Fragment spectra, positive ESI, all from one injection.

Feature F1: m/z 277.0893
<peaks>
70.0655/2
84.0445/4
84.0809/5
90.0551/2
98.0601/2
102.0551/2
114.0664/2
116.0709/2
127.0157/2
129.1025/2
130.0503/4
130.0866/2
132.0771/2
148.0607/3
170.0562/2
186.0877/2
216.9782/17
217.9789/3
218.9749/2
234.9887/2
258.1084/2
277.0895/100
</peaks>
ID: Small ions: 170.0562 C6H8N3O3+, 148.0607 C5H10NO4+, 130.0866 C6H12NO2+, 130.0503 C5H8NO3+, 114.0664 C4H8N3O+, 98.0601 C5H8NO+, 84.0809 C5H10N+, 84.0445 C4H6NO+. Often a marker: 84.0809 (lysine or pipecolate immonium), 84.0445 (glutamate or glutamine fragment); isomers are possible. tR 0.3 min.

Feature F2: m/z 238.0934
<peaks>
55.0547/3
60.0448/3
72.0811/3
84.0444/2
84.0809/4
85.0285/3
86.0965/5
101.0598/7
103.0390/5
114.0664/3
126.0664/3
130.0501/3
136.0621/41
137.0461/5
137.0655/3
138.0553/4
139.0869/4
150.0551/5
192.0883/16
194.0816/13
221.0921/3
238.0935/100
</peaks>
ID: Mass differences fit CH2O2 to 192.0883. Tentatively Deoxyeritadenine, Nc1ncnc2c1ncn2CCC(O)C(=O)O (C9H11N5O3, [M+H]+). tR 0.3 min.
Possible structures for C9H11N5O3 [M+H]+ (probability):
Deoxyeritadenine, Nc1ncnc2c1ncn2CCC(O)C(=O)O 67%
5-(6-aminopurin-9-yl)oxolane-2,3-diol, Nc1ncnc2c1ncn2C1CC(O)C(O)O1 4%
2-[(6-aminopurin-9-yl)methoxy]ethyl formate, Nc1ncnc2c1ncn2COCCOC=O 3%
something else 26%

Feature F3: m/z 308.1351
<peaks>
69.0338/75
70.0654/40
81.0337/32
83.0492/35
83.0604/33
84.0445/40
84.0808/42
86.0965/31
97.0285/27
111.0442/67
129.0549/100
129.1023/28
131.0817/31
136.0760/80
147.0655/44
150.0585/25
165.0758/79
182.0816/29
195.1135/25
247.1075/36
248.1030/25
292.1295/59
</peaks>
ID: Best ion formula, uncertain: C12H22NO8+. A better scan would help confirm this. tR 0.5 min.

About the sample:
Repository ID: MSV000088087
